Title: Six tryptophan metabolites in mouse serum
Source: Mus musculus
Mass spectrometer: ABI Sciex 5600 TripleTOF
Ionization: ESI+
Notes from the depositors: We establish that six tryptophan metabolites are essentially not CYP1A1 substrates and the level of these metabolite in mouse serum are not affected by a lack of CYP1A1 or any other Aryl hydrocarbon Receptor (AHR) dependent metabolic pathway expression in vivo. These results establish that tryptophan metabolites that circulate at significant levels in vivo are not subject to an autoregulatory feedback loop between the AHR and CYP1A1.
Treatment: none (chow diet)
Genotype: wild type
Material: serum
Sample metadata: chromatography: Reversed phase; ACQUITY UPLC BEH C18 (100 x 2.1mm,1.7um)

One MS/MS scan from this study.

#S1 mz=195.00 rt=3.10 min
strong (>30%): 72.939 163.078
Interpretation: Likely inorganic or metal-containing ion. A better scan would help confirm this. Estimated probability 0.78.
